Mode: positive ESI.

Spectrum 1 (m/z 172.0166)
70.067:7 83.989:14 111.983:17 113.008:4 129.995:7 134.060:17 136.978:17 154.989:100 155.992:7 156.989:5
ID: Tentative composition C5H6N3O2S+. Elutes at 16 s.
Fragment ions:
154.989 C5H3N2O2S+ (loss of NH3)
129.995 C4H4NO2S+ (loss of CH2N2)
111.983 C4H2NOS+ (loss of CH4N2O)
83.989 C3H2NS+ (loss of C2H4N2O2)
Structure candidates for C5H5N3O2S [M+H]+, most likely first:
11% 1,3-thiazole-4,5-dicarboxamide, NC(=O)c1ncsc1C(N)=O
89% something else

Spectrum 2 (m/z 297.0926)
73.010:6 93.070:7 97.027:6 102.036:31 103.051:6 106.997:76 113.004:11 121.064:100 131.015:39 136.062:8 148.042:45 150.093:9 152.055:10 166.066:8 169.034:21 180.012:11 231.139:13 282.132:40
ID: Likely Penicillamine disulfide, CC(C)(SSC(C)(C)C(N)C(=O)O)C(N)C(=O)O (C10H20N2O4S2, [M+H]+). Class: Carboxylic acids and derivatives. Elutes at 19 s.
Fragment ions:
180.012 C5H10NO2S2+ (*SSC(C)(C)C(N)C(=O)O)
169.034 C5H13O2S2+
166.066 C9H12NS+
152.055 C5H14NS2+
150.093 C6H16NOS+
148.042 C5H10NO2S+ (*SC(C)(C)C(N)C(=O)O)
131.015 C5H7O2S+
121.064 C8H9O+
113.004 C5H5OS+
106.997 C3H7S2+
102.036 C4H8NS+
97.027 C5H5O2+
93.070 C7H9+
73.010 C3H5S+
Structure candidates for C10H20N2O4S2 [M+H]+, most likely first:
89% Penicillamine disulfide, CC(C)(SSC(C)(C)C(N)C(=O)O)C(N)C(=O)O
11% something else

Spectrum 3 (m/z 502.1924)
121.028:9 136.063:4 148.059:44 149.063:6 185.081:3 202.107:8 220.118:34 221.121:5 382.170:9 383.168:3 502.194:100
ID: Tentative composition C23H28N5O8+. Elutes at 140 s.
Fragment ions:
502.194 C23H28N5O8+ (precursor)
382.170 C16H24N5O6+
220.118 C10H14N5O+
202.107 C10H12N5+
185.081 C10H9N4+
148.059 C5H10NO4+
121.028 C7H5O2+

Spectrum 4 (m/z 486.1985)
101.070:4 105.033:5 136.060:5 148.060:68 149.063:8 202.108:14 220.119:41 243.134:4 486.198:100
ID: Tentative composition C23H28N5O7+. Elutes at 170 s.
Fragment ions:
486.198 C23H28N5O7+ (precursor)
243.134 C11H19N2O4+
202.108 C10H12N5+
105.033 C7H5O+
101.070 C4H9N2O+

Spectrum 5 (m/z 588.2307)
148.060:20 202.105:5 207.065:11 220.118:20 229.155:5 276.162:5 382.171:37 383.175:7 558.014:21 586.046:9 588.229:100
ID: Tentative composition C27H34N5O10+. Elutes at 179 s.
Fragment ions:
588.229 C27H34N5O10+ (precursor)
276.162 C19H20N2+•
220.118 C10H14N5O+
202.105 C9H16NO4+
Structure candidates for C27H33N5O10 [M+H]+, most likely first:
10% COc1cc(C=CC(=O)OCC2OC(OCC(C)=CCNc3ncnc4nc[nH]c34)C(O)C(O)C2O)cc(OC)c1O (in silico)
90% something else

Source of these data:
Organism: Homo sapiens
Mass spectrometer: impact
Run details: material: feces; clinical group: Crohn's disease; treatment: surgery (ileocolonic resection or colectomy)
Title: SEED Grants - IBD Fecal
Tags: GNPS, IBD, Fecal, Metabolomics
Accession: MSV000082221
